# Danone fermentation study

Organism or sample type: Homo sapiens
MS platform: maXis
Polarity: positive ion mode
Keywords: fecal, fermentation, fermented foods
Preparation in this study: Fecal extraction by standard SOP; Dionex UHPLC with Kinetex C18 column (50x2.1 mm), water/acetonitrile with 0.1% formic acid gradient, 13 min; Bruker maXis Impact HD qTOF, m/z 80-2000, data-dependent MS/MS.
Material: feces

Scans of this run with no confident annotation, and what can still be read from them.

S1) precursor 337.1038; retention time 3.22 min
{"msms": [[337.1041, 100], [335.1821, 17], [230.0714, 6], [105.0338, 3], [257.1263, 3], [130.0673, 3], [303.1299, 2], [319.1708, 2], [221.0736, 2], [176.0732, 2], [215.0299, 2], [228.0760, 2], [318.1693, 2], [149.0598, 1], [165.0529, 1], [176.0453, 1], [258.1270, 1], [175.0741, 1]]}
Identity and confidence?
Best ion formula, uncertain: C18H18NaO5+. A better scan would help confirm this.

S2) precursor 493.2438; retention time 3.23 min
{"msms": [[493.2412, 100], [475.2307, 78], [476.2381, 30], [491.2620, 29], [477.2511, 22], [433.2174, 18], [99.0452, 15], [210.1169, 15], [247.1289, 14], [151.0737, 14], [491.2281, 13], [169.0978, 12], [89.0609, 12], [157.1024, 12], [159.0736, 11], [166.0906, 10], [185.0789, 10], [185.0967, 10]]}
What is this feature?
Best ion formula, uncertain: C26H37O9+. A better scan would help confirm this.

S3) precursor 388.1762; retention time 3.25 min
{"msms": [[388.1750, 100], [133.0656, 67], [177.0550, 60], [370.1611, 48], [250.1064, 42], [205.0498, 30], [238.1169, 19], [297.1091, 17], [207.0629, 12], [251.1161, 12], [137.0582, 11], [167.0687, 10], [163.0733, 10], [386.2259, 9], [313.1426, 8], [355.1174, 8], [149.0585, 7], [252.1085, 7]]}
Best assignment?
Best ion formula, uncertain: C21H26NO6+.

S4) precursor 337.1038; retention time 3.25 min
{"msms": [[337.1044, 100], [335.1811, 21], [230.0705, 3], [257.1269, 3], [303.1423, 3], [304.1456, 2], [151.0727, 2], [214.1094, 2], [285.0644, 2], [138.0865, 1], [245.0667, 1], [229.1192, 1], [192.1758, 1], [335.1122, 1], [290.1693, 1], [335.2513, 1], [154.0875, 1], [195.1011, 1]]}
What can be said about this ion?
Best ion formula, uncertain: C18H18NaO5+. A better scan would help confirm this.

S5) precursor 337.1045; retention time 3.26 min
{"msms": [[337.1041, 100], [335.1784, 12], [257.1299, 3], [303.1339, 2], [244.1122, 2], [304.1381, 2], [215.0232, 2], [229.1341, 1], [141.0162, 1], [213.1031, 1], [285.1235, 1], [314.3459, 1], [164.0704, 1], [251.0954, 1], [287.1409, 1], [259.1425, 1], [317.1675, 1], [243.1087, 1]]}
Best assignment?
Best ion formula, uncertain: C18H18NaO5+. A better scan would help confirm this.

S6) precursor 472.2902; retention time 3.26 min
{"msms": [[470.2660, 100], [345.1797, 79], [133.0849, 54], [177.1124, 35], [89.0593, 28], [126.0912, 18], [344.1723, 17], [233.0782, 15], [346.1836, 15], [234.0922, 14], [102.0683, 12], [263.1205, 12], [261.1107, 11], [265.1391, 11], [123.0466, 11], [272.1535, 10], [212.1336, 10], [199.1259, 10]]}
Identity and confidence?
Best ion formula, uncertain: C24H42NO8+. A better scan would help confirm this.

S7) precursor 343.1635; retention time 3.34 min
{"msms": [[163.0754, 100, "C10H11O2+ (loss of C7H13N2NaO2)"], [343.1620, 37, "precursor"], [105.0327, 12, "C7H5O+"], [164.0783, 11], [181.0462, 8, "C7H10NaO4+ (loss of C10H14N2)"], [341.1766, 7], [130.1252, 5], [145.1067, 5], [326.2059, 4], [307.1624, 4], [201.0417, 4], [295.1102, 4], [289.1821, 4], [81.0698, 3], [111.0725, 3], [277.1697, 3], [319.0125, 3], [137.0958, 3]]}
Annotation?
Best ion formula, uncertain: C17H24N2NaO4+. A better scan would help confirm this.

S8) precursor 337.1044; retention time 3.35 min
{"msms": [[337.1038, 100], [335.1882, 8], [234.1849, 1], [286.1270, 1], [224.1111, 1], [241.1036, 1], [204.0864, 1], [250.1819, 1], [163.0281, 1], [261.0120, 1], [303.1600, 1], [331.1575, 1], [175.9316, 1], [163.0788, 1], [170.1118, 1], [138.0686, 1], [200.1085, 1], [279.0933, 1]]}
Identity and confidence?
Best ion formula, uncertain: C18H18NaO5+. A better scan would help confirm this.

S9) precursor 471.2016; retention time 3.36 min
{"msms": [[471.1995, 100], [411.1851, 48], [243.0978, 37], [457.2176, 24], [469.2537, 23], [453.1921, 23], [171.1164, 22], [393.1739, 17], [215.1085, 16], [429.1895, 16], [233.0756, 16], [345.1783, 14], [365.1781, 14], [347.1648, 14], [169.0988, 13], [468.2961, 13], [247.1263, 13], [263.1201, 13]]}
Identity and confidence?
Losses from the precursor: C2H2O to 429.1895. By mass alone: 171.1164 C13H15+.

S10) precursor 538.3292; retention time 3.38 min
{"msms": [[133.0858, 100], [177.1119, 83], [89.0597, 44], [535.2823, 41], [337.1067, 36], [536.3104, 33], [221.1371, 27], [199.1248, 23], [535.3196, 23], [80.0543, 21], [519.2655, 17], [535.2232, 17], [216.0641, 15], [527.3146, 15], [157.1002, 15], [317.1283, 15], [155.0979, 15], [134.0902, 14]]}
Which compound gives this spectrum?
By mass alone: 157.1002 C12H13+, 133.0858 C6H13O3+, 89.0597 C4H9O2+. Often a marker: 133.0858 (polyethylene glycol unit), 89.0597 (polyethylene glycol unit); isomers are possible.

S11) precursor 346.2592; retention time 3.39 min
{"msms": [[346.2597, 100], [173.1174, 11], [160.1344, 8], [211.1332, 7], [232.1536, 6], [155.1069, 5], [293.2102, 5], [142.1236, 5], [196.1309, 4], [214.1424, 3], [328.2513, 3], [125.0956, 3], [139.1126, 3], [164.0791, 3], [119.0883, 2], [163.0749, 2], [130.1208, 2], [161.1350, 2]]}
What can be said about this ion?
Best ion formula, uncertain: C18H36NO5+. A better scan would help confirm this.

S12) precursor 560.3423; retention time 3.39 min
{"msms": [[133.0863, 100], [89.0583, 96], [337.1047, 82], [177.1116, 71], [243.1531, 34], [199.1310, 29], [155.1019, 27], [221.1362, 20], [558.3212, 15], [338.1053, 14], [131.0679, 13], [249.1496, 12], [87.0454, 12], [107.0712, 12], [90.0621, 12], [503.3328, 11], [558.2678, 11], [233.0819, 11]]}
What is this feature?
Best ion formula, uncertain: C28H50NO10+. A better scan would help confirm this.

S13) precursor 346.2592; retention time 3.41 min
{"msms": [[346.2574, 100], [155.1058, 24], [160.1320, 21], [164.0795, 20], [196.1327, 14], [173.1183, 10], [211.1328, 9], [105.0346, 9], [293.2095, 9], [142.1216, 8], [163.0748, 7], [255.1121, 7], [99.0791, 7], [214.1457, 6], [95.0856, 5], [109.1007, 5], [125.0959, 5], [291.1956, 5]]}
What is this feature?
Best ion formula, uncertain: C18H36NO5+. A better scan would help confirm this.

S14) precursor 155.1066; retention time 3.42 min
{"msms": [[155.1062, 100, "precursor"], [95.0854, 56, "C7H11+ (loss of C2H4O2)"], [109.1002, 48, "C8H13+ (loss of CH2O2)"], [137.0955, 37, "C9H13O+ (loss of H2O)"], [85.0286, 13, "C4H5O2+ (loss of C5H10)"], [93.0712, 10], [119.0858, 9, "C9H11+ (loss of 2 H2O)"], [101.0598, 7, "C5H9O2+ (loss of C4H6)"], [113.0586, 7, "C6H9O2+ (loss of C3H6)"], [99.0802, 6, "C6H11O+ (loss of C3H4O)"], [81.0692, 6, "C6H9+ (loss of C3H6O2)"], [127.1088, 4], [131.0515, 3], [99.0493, 3], [107.0821, 3], [91.0546, 3, "C7H7+ (loss of C2H8O2)"], [79.0519, 2], [96.0880, 2]]}
Identity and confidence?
C9H15O2+; most likely C9H14O2 as [M+H]+. No structure assigned.
Chance of each structure for C9H14O2 [M+H]+: 5-pent-1-enyloxolan-2-one, CCCC=CC1CCC(=O)O1 (0.14); 5-(3-methylbut-1-enyl)oxolan-2-one, CC(C)C=CC1CCC(=O)O1 (0.04); not listed (0.82)

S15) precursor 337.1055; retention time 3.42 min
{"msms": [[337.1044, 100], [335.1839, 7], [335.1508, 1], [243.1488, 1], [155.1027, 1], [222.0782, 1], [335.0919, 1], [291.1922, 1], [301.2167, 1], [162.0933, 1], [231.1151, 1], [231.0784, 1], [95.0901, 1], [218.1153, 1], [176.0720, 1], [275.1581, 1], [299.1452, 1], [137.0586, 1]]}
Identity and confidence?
Best ion formula, uncertain: C18H18NaO5+. A better scan would help confirm this.

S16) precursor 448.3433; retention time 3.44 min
{"msms": [[430.3317, 100, "C27H44NO3+ (loss of H2O)"], [448.3442, 23, "precursor"], [431.3325, 19], [128.0704, 6, "C6H10NO2+"], [428.3144, 5], [432.3358, 4], [446.2786, 3], [161.1298, 3], [179.1044, 2], [412.3148, 2], [243.1314, 2], [273.2169, 2], [431.2392, 2], [140.1035, 2], [433.2461, 2], [271.1180, 1], [133.0648, 1], [318.0854, 1]]}
What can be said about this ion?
Composition C27H46NO4+; not identified further. A better scan would help confirm this.

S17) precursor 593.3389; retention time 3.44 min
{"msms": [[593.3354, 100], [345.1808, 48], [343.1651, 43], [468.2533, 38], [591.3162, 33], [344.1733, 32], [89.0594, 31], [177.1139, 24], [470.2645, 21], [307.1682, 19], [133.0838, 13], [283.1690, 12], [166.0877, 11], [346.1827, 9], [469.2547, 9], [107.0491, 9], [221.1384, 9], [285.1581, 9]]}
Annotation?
By mass alone: 107.0491 C7H7O+, 89.0594 C4H9O2+. Often a marker: 89.0594 (polyethylene glycol unit); isomers are possible.

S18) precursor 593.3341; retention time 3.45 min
{"msms": [[593.3331, 100, "precursor"], [344.1727, 56, "C19H24N2O4+•"], [343.1649, 45, "C19H23N2O4+"], [345.1774, 22], [591.3196, 18], [307.1680, 16, "C21H23O2+"], [468.2490, 13, "C26H34N3O5+ (loss of C7H11NO)"], [469.2584, 7, "C28H37O6+ (loss of C5H8N4)"], [133.0852, 7], [285.1618, 6], [349.1780, 6], [283.1653, 5, "C14H23N2O4+"], [470.2561, 5], [89.0590, 5], [346.1830, 4], [166.0904, 4], [269.1282, 4, "C16H17N2O2+"], [225.1404, 3]]}
Best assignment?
C33H45N4O6+; most likely C33H44N4O6 as [M+H]+. No structure assigned. Likely class: Tetrapyrroles and derivatives.
Chance of each structure for C33H44N4O6 [M+H]+: CCC1=C(C)C(=O)NC1CC1=NC(=Cc2[nH]c(CC3NC(=O)C(CC)C3C)c(C)c2CCC(=O)O)C(CCC(=O)O)=C1C (in silico) (0.12); CCC=C(C)C(Cc1[nH]c(C=C2N=C(CC3NC(=O)C(C)=C3CC)C(C)=C2CCC(=O)O)c(CCC(=O)O)c1C)NC=O (0.04); not listed (0.84)

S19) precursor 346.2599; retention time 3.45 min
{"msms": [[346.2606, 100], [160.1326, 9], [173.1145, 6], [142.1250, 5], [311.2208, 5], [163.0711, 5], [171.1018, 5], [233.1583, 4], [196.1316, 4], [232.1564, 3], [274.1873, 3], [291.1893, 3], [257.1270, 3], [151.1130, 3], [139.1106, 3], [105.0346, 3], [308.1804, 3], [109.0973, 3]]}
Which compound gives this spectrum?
By mass alone: 171.1018 C9H15O3+.

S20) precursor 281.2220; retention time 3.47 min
{"msms": [[281.2222, 100, "precursor"], [263.2114, 54, "C16H27N2O+ (loss of H2O)"], [235.2135, 10], [107.0486, 8, "C7H7O+ (loss of C9H22N2O)"], [165.1395, 6], [264.2136, 6], [166.1393, 5], [105.0324, 4, "C7H5O+ (loss of C9H24N2O)"], [215.0266, 4], [236.2206, 4], [152.1283, 4], [163.0782, 3], [149.0119, 3], [189.1261, 3, "C13H17O+ (loss of C3H12N2O)"], [263.1447, 3], [181.0913, 3], [277.0930, 3], [175.1174, 2]]}
Annotation?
Composition C16H29N2O2+; not identified further. A better scan would help confirm this.

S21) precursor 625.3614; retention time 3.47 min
{"msms": [[625.3602, 100, "precursor"], [593.3332, 98, "C33H45N4O6+ (loss of CH4O)"], [468.2482, 94, "C26H34N3O5+ (loss of C8H15NO2)"], [344.1708, 58, "C16H26NO7+"], [594.3344, 45], [343.1658, 30, "C19H23N2O4+"], [623.3441, 29], [469.2508, 28], [285.1583, 22, "C17H21N2O2+"], [301.1546, 22, "C17H21N2O3+"], [89.0599, 21], [133.0853, 14], [155.0997, 12], [144.0771, 12, "C5H10N3O2+"], [615.8689, 11], [623.2438, 10], [345.1779, 10], [622.0543, 9]]}
What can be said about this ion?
C34H49N4O7+; most likely C34H48N4O7 as [M+H]+. No structure assigned. A better scan would help confirm this.

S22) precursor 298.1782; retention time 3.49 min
{"msms": [[126.0912, 100, "C7H12NO+ (loss of C10H13NaO)"], [83.0851, 39, "C6H11+"], [298.1769, 38, "precursor"], [166.0870, 16], [285.1588, 13], [211.1239, 11], [127.0937, 9], [225.1370, 8], [178.0820, 6], [124.0765, 6], [152.0722, 5], [167.0821, 5], [286.1637, 5], [213.1377, 4], [269.1264, 4], [289.1689, 3], [212.1341, 3], [125.0808, 3]]}
What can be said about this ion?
Best ion formula, uncertain: C17H25NNaO2+. A better scan would help confirm this.
Chance of each structure for C17H25NO2 [M+Na]+: Menthyl anthranilate, CC1CCC(C(C)C)C(OC(=O)c2ccccc2N)C1 (0.13); not listed (0.87)

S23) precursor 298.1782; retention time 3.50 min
{"msms": [[126.0911, 100, "C7H12NO+ (loss of C10H13NaO)"], [298.1791, 47, "precursor"], [83.0855, 47, "C6H11+"], [166.0861, 23, "C9H12NO2+ (loss of C8H13Na)"], [225.1383, 16], [211.1229, 15], [127.0929, 12], [285.1586, 11], [268.1684, 9], [212.1342, 8], [280.1335, 8], [84.0891, 7], [271.1414, 7], [213.1394, 7], [269.1271, 6], [180.1042, 6], [124.0748, 5, "C7H10NO+ (loss of C10H15NaO)"], [178.0849, 4]]}
Identity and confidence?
Best ion formula, uncertain: C17H25NNaO2+. A better scan would help confirm this.
Chance of each structure for C17H25NO2 [M+Na]+: Menthyl anthranilate, CC1CCC(C(C)C)C(OC(=O)c2ccccc2N)C1 (0.13); not listed (0.87)

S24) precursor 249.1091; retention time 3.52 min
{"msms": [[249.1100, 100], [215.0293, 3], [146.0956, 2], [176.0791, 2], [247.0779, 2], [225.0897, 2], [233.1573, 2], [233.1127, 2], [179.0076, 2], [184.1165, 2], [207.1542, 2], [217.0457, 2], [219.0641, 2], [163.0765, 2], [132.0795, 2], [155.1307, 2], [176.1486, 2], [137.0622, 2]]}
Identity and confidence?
Best ion formula, uncertain: C12H18NaO4+. A better scan would help confirm this.

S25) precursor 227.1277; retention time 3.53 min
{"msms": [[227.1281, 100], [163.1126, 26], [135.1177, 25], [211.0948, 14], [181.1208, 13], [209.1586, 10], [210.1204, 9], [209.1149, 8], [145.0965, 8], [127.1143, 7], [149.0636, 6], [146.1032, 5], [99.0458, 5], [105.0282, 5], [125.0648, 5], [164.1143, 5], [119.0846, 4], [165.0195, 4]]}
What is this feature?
Best ion formula, uncertain: C12H19O4+.
